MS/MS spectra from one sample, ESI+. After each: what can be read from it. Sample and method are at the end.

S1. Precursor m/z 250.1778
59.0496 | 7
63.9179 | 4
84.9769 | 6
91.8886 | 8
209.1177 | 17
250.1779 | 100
The ion is C13H25NNaO2+. This ion alone may not settle the call. Retention time: 273 s.

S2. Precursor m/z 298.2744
55.0548 | 8 (C4H7+)
56.0500 | 7 (C3H6N+)
67.0546 | 17 (C5H7+)
69.0703 | 11 (C5H9+)
81.0701 | 16 (C6H9+)
83.0857 | 9 (C6H11+)
95.0856 | 18 (C7H11+)
97.1013 | 7 (C7H13+)
109.1014 | 13 (C8H13+ loss of C10H23NO2)
121.1014 | 7 (C9H13+ loss of C9H23NO2)
149.0961 | 10 (C10H13O+ loss of C8H23NO)
250.2532 | 10 (C17H32N+ loss of CH4O2)
280.2636 | 100 (C18H34NO+ loss of H2O)
281.2669 | 17
Likely formula C18H35NO2 ([M+H]+, ion C18H36NO2+). Confidence 0.92. Retention time: 273 s.

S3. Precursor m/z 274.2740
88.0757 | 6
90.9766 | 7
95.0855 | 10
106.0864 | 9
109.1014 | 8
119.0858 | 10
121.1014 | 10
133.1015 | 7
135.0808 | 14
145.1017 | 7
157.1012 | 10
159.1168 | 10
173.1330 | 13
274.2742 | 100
Best ion formula, uncertain: C16H36NO2+. Retention time: 274 s.

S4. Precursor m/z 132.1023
69.0703 | 4
72.0811 | 15 (C4H10N+ loss of C2H4O2)
86.0966 | 100 (C5H12N+ loss of CH2O2)
87.0999 | 8
88.0044 | 10
88.0758 | 3
89.0021 | 5
97.0098 | 6
115.1232 | 6
115.9642 | 3
122.0195 | 5
132.1023 | 4 (C6H14NO2+ precursor)
Tentatively Leucine, CC(C)CC(N)C(=O)O or a related isomer (C6H13NO2, [M+H]+). Class: Carboxylic acids and derivatives. Confidence 0.68. Retention time: 274 s.
Ranked candidates for C6H13NO2 [M+H]+: Leucine, CC(C)CC(N)C(=O)O 0.68; Isoleucine, CCC(C)C(N)C(=O)O 0.05; none of these 0.27

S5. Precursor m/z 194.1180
58.0656 | 23 (C3H8N+ loss of C8H8O2)
89.0598 | 58
93.0700 | 16 (C7H9+ loss of C4H7NO2)
113.9640 | 17
125.9644 | 15
130.0171 | 34
133.0863 | 16
135.0444 | 55 (C8H7O2+ loss of C3H9N)
135.1172 | 84 (C10H15+ loss of CHNO2)
149.0601 | 19 (C9H9O2+ loss of C2H7N)
149.9617 | 25
170.9736 | 26
172.9779 | 15
194.1182 | 100 (C11H16NO2+ precursor)
Best ion formula, uncertain: C11H16NO2+. This spectrum alone may not be enough to confirm it. Confidence 0.66. Retention time: 274 s.
Ranked candidates: (3-carboxyphenyl)methyl-trimethylazanium, C[N+](C)(C)Cc1cccc(C(=O)O)c1 as [M]+ 0.21; (4-carboxyphenyl)methyl-trimethylazanium, C[N+](C)(C)Cc1ccc(C(=O)O)cc1 as [M]+ 0.11; 1,3-Benzodioxolylbutanamine, CCC(N)Cc1ccc2c(c1)OCO2 as [M+H]+ 0.05; none of these 0.63

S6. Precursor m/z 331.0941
69.0704 | 14 (C5H9+)
81.0702 | 17 (C6H9+)
95.0857 | 19 (C7H11+)
97.1014 | 11
98.9842 | 100
109.1015 | 10
113.0965 | 10
121.1015 | 15
128.9540 | 11
149.0600 | 9 (C9H9O2+ loss of C10H7NaO2)
277.2167 | 12
279.2323 | 16
295.2274 | 23
331.0948 | 30 (C19H16NaO4+ precursor)
[M+Na]+ of C19H16O4, probably Bisdemethoxycurcumin, O=C(C=Cc1ccc(O)cc1)CC(=O)C=Cc1ccc(O)cc1. This ion alone may not settle the call. Confidence 0.86. Retention time: 275 s.

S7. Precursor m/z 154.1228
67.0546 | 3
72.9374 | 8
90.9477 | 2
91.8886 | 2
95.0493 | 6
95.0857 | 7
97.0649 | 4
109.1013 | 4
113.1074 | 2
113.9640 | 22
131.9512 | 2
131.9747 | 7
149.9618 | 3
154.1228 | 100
Likely inorganic or metal-containing ion. Confidence 0.80. Retention time: 277 s.

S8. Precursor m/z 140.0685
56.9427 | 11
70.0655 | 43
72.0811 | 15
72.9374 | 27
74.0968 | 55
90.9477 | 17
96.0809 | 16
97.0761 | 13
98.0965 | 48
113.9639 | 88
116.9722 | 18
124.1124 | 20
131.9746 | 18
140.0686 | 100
Small ions: 72.0811 C4H10N+, 70.0655 C4H8N+. Possible markers: 70.0655 (proline immonium). Retention time: 279 s.

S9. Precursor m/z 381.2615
59.0498 | 5 (C3H7O+)
75.0715 | 4
81.0701 | 6 (C6H9+)
91.8882 | 8
93.0702 | 4 (C7H9+)
95.0858 | 7 (C7H11+)
109.1015 | 7 (C8H13+)
123.9541 | 5
147.0813 | 5 (C10H11O+)
147.8969 | 5
209.0833 | 5
381.2614 | 100 (C20H38NaO5+ precursor)
Best ion formula, uncertain: C20H38NaO5+. This ion alone may not settle the call. Confidence 0.72. Retention time: 279 s.

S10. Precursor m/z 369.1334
137.0602 | 4
145.0287 | 29 (C9H5O2+)
151.0392 | 6 (C8H7O3+)
151.0756 | 12 (C9H11O2+)
161.0598 | 24 (C10H9O2+)
175.0757 | 13 (C11H11O2+ loss of C10H10O4)
177.0549 | 100 (C10H9O3+ feruloyl acylium)
178.0582 | 11
219.0653 | 5 (C12H11O4+ loss of C9H10O2)
245.0809 | 5 (C14H13O4+ loss of C7H8O2)
253.0860 | 15 (C16H13O3+ loss of C5H8O3)
285.1122 | 32 (C17H17O4+ loss of C4H4O2)
286.1157 | 7
369.1334 | 4 (C21H21O6+ precursor)
[M+H]+ of C21H20O6, probably curcumin, COc1cc(C=CC(=O)CC(=O)C=Cc2ccc(O)c(OC)c2)ccc1O. Confidence 0.87. Retention time: 282 s.
Ranked candidates for C21H20O6 [M+H]+: curcumin, COc1cc(C=CC(=O)CC(=O)C=Cc2ccc(O)c(OC)c2)ccc1O 0.87; none of these 0.13

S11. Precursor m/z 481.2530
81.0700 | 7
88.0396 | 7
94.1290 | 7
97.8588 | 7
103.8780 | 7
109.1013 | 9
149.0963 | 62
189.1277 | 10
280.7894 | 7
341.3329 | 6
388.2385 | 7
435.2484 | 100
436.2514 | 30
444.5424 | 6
Mass differences fit CH2O2 to 435.2484. Small ions: 149.0963 C10H13O+, 109.1013 C8H13+, 88.0396 C3H6NO2+, 81.0700 C6H9+. Retention time: 282 s.

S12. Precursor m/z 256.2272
67.0546 | 18 (C5H7+ loss of C10H23NO2)
69.0702 | 15 (C5H9+ loss of C10H21NO2)
81.0701 | 31 (C6H9+ loss of C9H21NO2)
83.0857 | 17 (C6H11+ loss of C9H19NO2)
95.0856 | 26 (C7H11+ loss of C8H19NO2)
97.1013 | 23 (C7H13+ loss of C8H17NO2)
119.0858 | 14 (C9H11+ loss of C6H19NO2)
121.1016 | 29 (C9H13+ loss of C6H17NO2)
123.1170 | 23 (C9H15+ loss of C6H15NO2)
135.1172 | 18 (C10H15+ loss of C5H15NO2)
147.1171 | 62
165.1276 | 31
203.1800 | 18 (C15H23+ loss of 2 H2O + NH3)
229.1436 | 100
Best ion formula, uncertain: C15H30NO2+. Confidence 0.78. Retention time: 283 s.

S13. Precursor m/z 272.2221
81.0701 | 9 (C6H9+ loss of C9H21NO3)
83.0857 | 7 (C6H11+ loss of C9H19NO3)
90.9767 | 8
95.0856 | 8 (C7H11+ loss of C8H19NO3)
107.0857 | 8 (C8H11+ loss of C7H19NO3)
121.1014 | 7 (C9H13+ loss of C6H17NO3)
163.1482 | 17 (C12H19+ loss of C3H11NO3)
173.1328 | 8 (C13H17+ loss of C2H13NO3)
180.1750 | 21 (C12H22N+ loss of C3H8O3)
181.1591 | 9 (C12H21O+ loss of C3H9NO2)
208.1699 | 11 (C13H22NO+ loss of C2H8O2)
226.1803 | 100 (C13H24NO2+ loss of C2H6O)
227.1838 | 13
229.1438 | 10
Likely formula C15H29NO3 ([M+H]+, ion C15H30NO3+). Confidence 0.85. Retention time: 283 s.

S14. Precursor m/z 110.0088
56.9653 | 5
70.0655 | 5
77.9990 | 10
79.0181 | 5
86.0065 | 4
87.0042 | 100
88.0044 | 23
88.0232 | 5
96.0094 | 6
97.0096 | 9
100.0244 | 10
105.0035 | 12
Probably not a sample metabolite as such: magnesium adduct ion, MgC3H4NO2+. Confidence 0.94. Retention time: 284 s.

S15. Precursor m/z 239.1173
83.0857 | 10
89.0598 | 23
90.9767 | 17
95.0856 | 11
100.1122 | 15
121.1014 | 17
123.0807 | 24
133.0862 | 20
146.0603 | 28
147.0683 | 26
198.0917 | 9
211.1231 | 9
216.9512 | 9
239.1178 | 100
Best ion formula, uncertain: C15H15N2O+. This scan alone may not settle the call. Retention time: 285 s.

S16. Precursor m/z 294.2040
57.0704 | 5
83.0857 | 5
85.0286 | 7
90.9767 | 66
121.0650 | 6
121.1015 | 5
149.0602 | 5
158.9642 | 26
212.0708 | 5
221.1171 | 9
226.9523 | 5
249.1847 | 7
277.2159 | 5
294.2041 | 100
The ion is C15H29NNaO3+. This ion alone may not settle the call. Retention time: 285 s.

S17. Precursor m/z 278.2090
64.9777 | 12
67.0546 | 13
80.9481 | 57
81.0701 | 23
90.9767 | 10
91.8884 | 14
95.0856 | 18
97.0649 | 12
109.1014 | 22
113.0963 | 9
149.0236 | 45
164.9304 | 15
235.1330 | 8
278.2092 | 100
The ion is C15H29NNaO2+. This ion alone may not settle the call. Retention time: 286 s.

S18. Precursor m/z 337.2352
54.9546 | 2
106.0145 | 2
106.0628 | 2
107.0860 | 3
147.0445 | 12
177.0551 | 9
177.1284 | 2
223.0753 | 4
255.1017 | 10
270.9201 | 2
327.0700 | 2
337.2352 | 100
Best ion formula, uncertain: C18H34NaO4+. Retention time: 287 s.

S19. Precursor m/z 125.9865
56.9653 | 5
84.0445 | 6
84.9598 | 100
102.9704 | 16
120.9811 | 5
Probably not a sample metabolite as such: calcium adduct ion, CaC3H4NO2+. Confidence 0.65. Retention time: 287 s.

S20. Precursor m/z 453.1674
81.0702 | 10 (C6H9+)
83.0859 | 15 (C6H11+)
89.0597 | 21
91.8873 | 9
91.8898 | 9
93.0699 | 12 (C7H9+)
95.0857 | 11 (C7H11+)
107.0858 | 10 (C8H11+)
109.1013 | 8 (C8H13+)
119.0858 | 10 (C9H11+)
133.1016 | 8 (C10H13+)
239.1492 | 17 (C10H23O6+)
381.3156 | 10
453.1677 | 100 (C24H30KO6+ precursor)
Best ion formula, uncertain: C24H30KO6+. Confidence 0.55. Retention time: 289 s.

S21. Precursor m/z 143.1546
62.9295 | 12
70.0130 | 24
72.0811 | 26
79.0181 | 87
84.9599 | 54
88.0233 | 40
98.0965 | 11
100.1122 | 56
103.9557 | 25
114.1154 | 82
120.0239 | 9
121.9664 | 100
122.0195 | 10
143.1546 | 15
Likely formula C8H18N2 ([M+H]+, ion C8H19N2+). Much of the strong signal is not assigned to this ion. Retention time: 290 s.

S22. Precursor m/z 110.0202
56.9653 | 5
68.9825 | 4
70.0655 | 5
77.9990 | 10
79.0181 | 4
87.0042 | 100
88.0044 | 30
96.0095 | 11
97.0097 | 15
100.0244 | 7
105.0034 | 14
Probably not a sample metabolite as such: magnesium adduct ion, MgC2H4N3O+. Confidence 0.91. Retention time: 290 s.

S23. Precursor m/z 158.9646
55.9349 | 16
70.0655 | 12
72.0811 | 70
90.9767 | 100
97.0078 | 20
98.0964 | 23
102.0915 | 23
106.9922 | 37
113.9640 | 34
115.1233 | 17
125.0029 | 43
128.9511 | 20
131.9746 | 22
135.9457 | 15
Unassigned. Retention time: 290 s.

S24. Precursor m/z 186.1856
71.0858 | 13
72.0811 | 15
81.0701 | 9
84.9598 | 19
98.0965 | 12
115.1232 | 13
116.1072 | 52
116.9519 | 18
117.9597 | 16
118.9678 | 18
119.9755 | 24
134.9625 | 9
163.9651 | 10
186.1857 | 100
Likely formula C11H23NO ([M+H]+, ion C11H24NO+). Retention time: 291 s.

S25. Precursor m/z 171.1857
72.0447 | 17
72.0811 | 10 (C4H10N+ loss of C6H13N)
83.0857 | 9 (C6H11+ loss of C4H12N2)
88.9527 | 24
89.0710 | 28
100.1122 | 100 (C6H14N+ loss of C4H9N)
101.1156 | 8
111.0807 | 9
113.1074 | 16 (C6H13N2+ loss of C4H10)
128.1438 | 10 (C8H18N+ loss of C2H5N)
142.1468 | 56
148.9773 | 10
150.0145 | 22
171.1862 | 12 (C10H23N2+ precursor)
Likely formula C10H22N2 ([M+H]+, ion C10H23N2+). Confidence 0.83. Retention time: 293 s.

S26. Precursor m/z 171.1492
72.0448 | 20 (C3H6NO+ loss of C6H13N)
72.0811 | 11 (C4H10N+ loss of C5H9NO)
83.0857 | 8 (C6H11+ loss of C3H8N2O)
88.9527 | 27
89.0710 | 44 (C3H9N2O+ loss of C6H10)
100.1122 | 100 (C6H14N+ loss of C3H5NO)
111.0806 | 11 (C7H11O+ loss of C2H8N2)
113.1076 | 15 (C6H13N2+ loss of C3H6O)
122.0196 | 14
125.0965 | 9 (C8H13O+ loss of CH6N2)
142.1468 | 57
148.9769 | 12
150.0144 | 30
171.1494 | 42 (C9H19N2O+ precursor)
Likely formula C9H18N2O ([M+H]+, ion C9H19N2O+). Confidence 0.84. Retention time: 293 s.

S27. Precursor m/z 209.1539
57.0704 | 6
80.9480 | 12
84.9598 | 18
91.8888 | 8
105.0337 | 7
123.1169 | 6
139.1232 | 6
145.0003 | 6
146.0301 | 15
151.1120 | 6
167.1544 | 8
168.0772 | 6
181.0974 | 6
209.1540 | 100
Best ion formula, uncertain: C13H21O2+. Retention time: 294 s.

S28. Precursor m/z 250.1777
59.0497 | 9 (C3H7O+ loss of C10H18NNaO)
81.0701 | 9 (C6H9+ loss of C7H16NNaO2)
91.8892 | 9
93.0701 | 5 (C7H9+ loss of C6H16NNaO2)
100.9454 | 6
109.9155 | 6
121.1011 | 7 (C9H13+ loss of C4H12NNaO2)
147.1174 | 7 (C11H15+ loss of C2H10NNaO2)
219.8804 | 6
250.1777 | 100 (C13H25NNaO2+ precursor)
The ion is C13H25NNaO2+. This ion alone may not settle the call. Confidence 0.98. Retention time: 294 s.

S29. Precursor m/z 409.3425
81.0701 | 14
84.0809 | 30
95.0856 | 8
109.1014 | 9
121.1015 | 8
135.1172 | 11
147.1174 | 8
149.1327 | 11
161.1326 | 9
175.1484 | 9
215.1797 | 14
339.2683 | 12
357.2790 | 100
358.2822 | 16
Best ion formula, uncertain: C24H45N2O3+. Much of the strong signal is not assigned to this ion. Retention time: 295 s.
